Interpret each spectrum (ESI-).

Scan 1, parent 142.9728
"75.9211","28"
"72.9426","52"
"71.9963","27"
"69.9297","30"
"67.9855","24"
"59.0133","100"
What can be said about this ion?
Reads as inorganic or metal-containing ion. The spectrum may be mixed. Eluted at 1.9 min. Collision energy 35.

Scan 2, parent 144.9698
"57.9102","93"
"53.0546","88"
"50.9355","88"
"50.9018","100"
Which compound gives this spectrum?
Reads as inorganic or metal-containing ion. Eluted at 1.9 min. Collision energy 35.

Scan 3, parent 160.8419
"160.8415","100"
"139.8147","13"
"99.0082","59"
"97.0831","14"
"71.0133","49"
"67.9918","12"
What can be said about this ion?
No confident formula. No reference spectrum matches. Eluted at 1.9 min. Collision energy 35.

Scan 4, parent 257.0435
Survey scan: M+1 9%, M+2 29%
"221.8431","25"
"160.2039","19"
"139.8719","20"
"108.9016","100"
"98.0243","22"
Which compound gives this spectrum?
Reads as inorganic or metal-containing ion. A better scan would help confirm this. Eluted at 1.9 min. Collision energy 35.

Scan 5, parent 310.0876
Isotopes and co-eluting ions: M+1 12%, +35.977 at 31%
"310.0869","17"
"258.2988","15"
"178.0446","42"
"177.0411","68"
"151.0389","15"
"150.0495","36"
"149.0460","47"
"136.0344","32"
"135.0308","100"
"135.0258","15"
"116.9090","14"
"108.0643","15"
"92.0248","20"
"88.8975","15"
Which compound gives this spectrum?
Likely formula C12H14N4O6 ([M-H]-, ion C12H13N4O6-). The selected precursor is its M+1 isotope peak. Eluted at 1.9 min. Collision energy 35.

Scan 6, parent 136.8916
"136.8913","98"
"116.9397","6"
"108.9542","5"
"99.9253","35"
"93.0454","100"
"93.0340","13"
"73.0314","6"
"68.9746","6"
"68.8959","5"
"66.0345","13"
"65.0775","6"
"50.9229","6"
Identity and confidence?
No confident formula. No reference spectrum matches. Eluted at 1.9 min. Collision energy 35.

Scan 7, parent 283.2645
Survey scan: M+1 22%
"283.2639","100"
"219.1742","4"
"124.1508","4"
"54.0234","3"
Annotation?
Best ion formula, uncertain: C18H35O2-. Eluted at 1.9 min. Collision energy 35.

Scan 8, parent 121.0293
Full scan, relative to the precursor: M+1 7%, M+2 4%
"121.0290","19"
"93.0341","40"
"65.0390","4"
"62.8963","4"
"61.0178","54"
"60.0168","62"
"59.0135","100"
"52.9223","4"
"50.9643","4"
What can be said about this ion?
Likely formula C7H6O2 ([M-H]-, ion C7H5O2-). Eluted at 1.9 min. Collision energy 35.

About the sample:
Organism: Vibrio cholerae
MS platform: Thermo Fusion Orbitrap
Run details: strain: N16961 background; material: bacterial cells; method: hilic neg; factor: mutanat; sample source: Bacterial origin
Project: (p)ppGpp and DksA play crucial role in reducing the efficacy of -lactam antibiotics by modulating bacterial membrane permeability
